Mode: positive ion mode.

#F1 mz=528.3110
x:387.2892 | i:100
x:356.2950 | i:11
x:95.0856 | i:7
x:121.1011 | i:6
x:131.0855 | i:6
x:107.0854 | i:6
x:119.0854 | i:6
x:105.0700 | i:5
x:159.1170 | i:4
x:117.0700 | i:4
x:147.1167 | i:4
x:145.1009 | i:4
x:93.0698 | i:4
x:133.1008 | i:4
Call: Likely the lipid LPE 22:5 (C27H46NO7P, [M+H]+). RT = 16.2 min.
Annotated peaks: 93.0698 = C7H9+; 95.0856 = C7H11+; 105.0700 = C8H9+; 107.0854 = C8H11+; 117.0700 = C9H9+; 119.0854 = C9H11+; 121.1011 = C9H13+; 131.0855 = C10H11+; 145.1009 = C11H13+; 147.1167 = C11H15+; 159.1170 = C12H15+; 356.2950 = C24H38NO+; 387.2892 = C25H39O3+

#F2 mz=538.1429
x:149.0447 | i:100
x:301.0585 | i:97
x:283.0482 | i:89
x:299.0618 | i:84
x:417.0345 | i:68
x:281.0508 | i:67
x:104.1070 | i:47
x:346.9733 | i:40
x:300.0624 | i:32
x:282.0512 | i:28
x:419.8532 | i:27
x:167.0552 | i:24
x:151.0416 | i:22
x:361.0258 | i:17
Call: By mass alone: 149.0447 C5H9O5+, 104.1070 C5H14NO+. Often a marker: 104.1070 (choline); isomers are possible. RT = 31.7 min

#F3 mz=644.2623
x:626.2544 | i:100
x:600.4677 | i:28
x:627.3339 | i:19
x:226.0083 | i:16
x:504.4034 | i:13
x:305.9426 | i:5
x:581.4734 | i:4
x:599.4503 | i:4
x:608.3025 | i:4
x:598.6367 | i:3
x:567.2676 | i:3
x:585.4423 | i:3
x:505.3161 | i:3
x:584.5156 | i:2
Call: Precursor loses H2O to 626.2544. Tentative formulas, best first: C32H42N3O9S+, score 0.12. RT = 18.8 min

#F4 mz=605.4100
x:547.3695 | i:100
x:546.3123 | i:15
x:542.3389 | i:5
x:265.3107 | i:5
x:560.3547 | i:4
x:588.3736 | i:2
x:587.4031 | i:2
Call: Tentative formulas, best first: C32H58N2NaO7+, score 0.09. RT = 11.7 min

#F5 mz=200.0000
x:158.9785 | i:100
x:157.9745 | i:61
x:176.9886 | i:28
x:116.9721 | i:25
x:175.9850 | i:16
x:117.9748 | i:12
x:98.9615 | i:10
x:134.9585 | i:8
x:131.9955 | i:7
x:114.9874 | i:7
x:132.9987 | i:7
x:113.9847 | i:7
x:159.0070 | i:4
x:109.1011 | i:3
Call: Reads as inorganic or metal-containing ion. RT = 1.4 min

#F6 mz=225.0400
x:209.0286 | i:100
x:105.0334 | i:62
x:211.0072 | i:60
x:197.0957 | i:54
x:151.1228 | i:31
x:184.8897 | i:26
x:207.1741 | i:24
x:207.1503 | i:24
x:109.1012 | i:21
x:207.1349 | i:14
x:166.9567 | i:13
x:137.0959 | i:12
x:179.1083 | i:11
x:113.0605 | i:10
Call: No confident match or formula. RT = 31.8 min

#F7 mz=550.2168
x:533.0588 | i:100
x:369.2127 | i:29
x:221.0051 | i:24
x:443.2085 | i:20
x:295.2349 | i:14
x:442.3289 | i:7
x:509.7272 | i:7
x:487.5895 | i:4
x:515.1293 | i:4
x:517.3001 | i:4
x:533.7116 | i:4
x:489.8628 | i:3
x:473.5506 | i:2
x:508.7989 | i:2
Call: Reads as siloxane background ion. This scan alone may not settle the call. RT = 1.1 min

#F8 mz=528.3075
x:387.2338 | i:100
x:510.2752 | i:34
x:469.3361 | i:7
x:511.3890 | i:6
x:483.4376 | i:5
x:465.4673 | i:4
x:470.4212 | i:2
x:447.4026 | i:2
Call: Ion formula C27H47NO7P+; adduct and structure open. This scan alone may not settle the call. Some main peaks are unassigned, so the spectrum may be mixed. RT = 17.3 min

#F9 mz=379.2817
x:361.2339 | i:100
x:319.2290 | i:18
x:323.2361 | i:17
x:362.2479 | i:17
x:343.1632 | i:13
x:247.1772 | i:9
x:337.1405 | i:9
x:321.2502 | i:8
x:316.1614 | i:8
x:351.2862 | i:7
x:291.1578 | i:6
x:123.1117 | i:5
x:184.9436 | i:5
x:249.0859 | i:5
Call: Ion formula C21H40NaO4+; adduct and structure open. Another ion of the same compound would help confirm this. RT = 24.3 min

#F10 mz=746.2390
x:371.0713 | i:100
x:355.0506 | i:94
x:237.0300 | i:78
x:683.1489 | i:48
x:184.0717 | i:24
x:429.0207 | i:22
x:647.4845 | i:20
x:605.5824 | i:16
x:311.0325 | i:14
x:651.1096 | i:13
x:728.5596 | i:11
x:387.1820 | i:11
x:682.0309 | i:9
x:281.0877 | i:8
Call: Tentative formulas, best first: C34H40N3O16+, score 0.13. RT = 30.6 min

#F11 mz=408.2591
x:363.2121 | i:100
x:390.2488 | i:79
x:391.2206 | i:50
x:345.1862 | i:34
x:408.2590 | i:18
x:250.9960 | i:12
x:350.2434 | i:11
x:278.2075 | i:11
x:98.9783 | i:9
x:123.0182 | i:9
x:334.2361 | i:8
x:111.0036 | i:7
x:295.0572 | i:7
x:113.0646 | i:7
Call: Precursor loses H2O to 390.2488. By mass alone: 123.0182 C5H3N2O2+. RT = 18.9 min

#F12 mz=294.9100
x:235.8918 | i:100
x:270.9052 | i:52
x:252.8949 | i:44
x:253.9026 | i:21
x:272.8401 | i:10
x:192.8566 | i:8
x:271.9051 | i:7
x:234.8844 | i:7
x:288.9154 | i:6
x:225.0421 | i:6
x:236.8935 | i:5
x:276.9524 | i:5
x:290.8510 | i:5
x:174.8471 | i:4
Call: Reads as inorganic or metal-containing ion. RT = 1.7 min

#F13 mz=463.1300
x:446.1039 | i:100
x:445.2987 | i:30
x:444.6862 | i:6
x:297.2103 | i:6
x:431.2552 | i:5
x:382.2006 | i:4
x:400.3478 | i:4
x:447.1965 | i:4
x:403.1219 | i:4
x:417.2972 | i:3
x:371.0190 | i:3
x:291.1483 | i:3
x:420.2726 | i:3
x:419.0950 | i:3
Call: Precursor loses NH3 to 446.1039. Tentative formulas, best first: C16H23N4O12+, score 0.42. RT = 19.5 min

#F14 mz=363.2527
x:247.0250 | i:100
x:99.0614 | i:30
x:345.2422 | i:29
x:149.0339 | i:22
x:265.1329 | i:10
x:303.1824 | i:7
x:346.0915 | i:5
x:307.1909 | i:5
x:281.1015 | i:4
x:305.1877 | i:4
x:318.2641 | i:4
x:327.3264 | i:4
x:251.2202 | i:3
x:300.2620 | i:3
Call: Best ion formula, uncertain: C22H35O4+. Some main peaks are unassigned, so the spectrum may be mixed. RT = 26.9 min

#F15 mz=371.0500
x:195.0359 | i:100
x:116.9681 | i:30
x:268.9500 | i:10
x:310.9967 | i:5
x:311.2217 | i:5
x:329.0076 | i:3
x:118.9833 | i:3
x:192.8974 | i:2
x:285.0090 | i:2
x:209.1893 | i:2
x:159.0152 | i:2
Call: Tentative formulas, best first: C15H13F2N2O5S+, score 0.08. RT = 9.9 min

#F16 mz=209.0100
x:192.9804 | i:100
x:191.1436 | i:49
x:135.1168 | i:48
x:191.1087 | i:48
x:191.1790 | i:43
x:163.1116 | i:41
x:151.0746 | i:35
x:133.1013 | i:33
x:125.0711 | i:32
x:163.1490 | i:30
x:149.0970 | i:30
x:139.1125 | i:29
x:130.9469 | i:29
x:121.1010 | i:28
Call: No annotation. RT = 24.1 min

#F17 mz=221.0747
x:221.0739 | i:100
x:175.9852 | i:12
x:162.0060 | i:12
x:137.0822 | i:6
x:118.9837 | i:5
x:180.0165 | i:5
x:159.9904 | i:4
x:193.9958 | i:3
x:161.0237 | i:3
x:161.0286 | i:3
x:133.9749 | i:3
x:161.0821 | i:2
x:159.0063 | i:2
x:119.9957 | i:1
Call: By mass alone: 161.0821 C8H9N4+. RT = 1.9 min

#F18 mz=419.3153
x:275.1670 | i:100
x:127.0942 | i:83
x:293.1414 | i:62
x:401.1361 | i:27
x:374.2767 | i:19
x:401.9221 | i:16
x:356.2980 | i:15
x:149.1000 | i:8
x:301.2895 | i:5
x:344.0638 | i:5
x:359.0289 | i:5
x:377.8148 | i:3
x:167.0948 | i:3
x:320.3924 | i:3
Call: Best ion formula, uncertain: C26H43O4+. Some main peaks are unassigned, so the spectrum may be mixed. RT = 7.6 min

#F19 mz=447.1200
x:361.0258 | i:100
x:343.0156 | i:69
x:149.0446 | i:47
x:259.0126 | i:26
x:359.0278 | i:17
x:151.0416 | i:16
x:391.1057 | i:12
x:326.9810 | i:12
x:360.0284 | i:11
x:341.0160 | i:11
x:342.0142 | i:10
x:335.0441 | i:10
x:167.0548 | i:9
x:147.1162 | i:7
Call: By mass alone: 149.0446 C5H9O5+, 147.1162 C11H15+. RT = 25.4 min

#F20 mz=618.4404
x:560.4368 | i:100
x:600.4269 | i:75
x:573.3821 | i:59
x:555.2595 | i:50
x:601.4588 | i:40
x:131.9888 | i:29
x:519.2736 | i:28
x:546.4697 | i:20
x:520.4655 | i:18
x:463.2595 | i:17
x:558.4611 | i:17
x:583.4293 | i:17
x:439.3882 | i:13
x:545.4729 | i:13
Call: Precursor loses C2H7N to 573.3821, H3PO4 to 520.4655. RT = 11.4 min

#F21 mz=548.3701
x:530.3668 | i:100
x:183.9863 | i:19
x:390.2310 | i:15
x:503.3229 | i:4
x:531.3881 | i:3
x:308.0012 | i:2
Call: Best ion formula, uncertain: C28H55NO7P+. RT = 20.3 min

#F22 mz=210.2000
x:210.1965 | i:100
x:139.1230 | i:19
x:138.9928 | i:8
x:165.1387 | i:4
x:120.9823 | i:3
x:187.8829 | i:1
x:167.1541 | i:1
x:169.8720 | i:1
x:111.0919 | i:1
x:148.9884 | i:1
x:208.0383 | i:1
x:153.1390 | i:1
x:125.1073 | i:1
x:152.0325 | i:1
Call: Not annotated. RT = 0.2 min

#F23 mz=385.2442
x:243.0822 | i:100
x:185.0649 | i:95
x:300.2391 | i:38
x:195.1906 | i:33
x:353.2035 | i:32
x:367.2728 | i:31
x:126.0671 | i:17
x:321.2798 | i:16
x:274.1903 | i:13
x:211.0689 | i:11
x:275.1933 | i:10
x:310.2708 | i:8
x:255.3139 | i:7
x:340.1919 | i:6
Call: Best ion formula, uncertain: C18H33N4O5+. This scan alone may not settle the call. Some main peaks are unassigned, so the spectrum may be mixed. RT = 4.0 min

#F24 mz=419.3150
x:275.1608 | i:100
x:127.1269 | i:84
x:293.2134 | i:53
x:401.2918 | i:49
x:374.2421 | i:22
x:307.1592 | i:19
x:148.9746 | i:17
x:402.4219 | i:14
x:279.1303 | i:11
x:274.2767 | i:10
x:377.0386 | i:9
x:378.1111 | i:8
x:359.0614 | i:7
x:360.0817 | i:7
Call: Best ion formula, uncertain: C26H43O4+. Some main peaks are unassigned, so the spectrum may be mixed. RT = 23.0 min

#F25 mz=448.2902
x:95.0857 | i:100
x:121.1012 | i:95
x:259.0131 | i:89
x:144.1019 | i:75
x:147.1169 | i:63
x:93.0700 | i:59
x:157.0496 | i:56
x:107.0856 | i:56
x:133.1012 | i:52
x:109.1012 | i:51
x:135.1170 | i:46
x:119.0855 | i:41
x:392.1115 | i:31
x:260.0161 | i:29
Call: Best ion formula, uncertain: C22H42NO8+. RT = 15.2 min.
Annotated peaks: 93.0700 = C7H9+; 95.0857 = C7H11+; 107.0856 = C8H11+; 109.1012 = C8H13+; 119.0855 = C9H11+; 121.1012 = C9H13+; 133.1012 = C10H13+; 135.1170 = C10H15+; 144.1019 = C7H14NO2+; 147.1169 = C11H15+; 157.0496 = C7H9O4+

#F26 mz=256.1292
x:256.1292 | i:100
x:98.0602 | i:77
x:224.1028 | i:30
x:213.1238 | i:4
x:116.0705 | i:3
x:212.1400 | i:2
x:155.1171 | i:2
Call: Precursor loses CH4O to 224.1028. Tentative formulas, best first: C11H18N3O4+, score 0.60. The first would be C11H17N3O4 as [M+H]+. Assuming C11H18N3O4+: assigned ions: 224.1028 C10H14N3O3+, 213.1238 C10H17N2O3+, 116.0705 C5H10NO2+, 98.0602 C5H8NO+. RT = 4.2 min

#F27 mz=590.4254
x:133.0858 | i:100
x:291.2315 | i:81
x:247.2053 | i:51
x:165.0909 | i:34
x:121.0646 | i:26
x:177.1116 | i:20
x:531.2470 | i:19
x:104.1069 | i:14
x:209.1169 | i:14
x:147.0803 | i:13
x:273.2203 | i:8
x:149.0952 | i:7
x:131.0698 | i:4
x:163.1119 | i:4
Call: Tentatively CCCCCCCCCc1ccc(OCCOCCOCCOCCOCCOCCOCCOCCO)cc1 or a related isomer (C31H56O9, [M+NH4]+). Likely class: Phenol ethers. RT = 15.1 min.
Chance of each structure for C31H56O9 [M+NH4]+: CCCCCCCCCc1ccc(OCCOCCOCCOCCOCCOCCOCCOCCO)cc1: 0.24; CCCCCCC(C)(C)c1ccc(OCCOCCOCCOCCOCCOCCOCCOCCO)cc1: 0.08; CCCCC(CCCC)c1ccc(OCCOCCOCCOCCOCCOCCOCCOCCO)cc1: 0.04; CCC(C)CCC(CC)c1ccc(OCCOCCOCCOCCOCCOCCOCCOCCO)cc1: 0.04; not listed: 0.60
Annotated peaks: 121.0646 = C8H9O+; 131.0698 = C6H11O3+; 147.0803 = C10H11O+; 149.0952 = C10H13O+; 163.1119 = C11H15O+; 165.0909 = C10H13O2+; 209.1169 = C12H17O3+; 247.2053 = C17H27O+; 273.2203 = C19H29O+; 291.2315 = C19H31O2+

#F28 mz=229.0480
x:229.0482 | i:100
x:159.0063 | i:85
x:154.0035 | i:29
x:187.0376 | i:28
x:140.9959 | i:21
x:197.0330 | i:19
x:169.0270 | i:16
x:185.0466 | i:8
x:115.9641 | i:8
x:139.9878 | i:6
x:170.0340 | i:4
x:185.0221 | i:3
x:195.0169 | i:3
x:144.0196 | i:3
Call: Probably not a sample metabolite as such: nickel adduct ion, NiC8H15N2O2+. RT = 1.7 min

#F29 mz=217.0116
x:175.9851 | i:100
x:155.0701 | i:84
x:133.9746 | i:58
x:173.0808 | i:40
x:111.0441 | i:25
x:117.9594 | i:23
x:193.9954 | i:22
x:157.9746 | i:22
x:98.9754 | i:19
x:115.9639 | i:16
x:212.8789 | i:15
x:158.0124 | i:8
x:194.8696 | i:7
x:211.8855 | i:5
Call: Unassigned. RT = 0.9 min

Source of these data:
Sample origin: Mus musculus
Mass spectrometer: LTQ Orbitrap Velos
Time: 2 days
Method: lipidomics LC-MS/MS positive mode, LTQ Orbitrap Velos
Material: lung
Title: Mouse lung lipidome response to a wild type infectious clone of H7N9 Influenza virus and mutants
Tags: omics, lipidomics, H7N9
MassIVE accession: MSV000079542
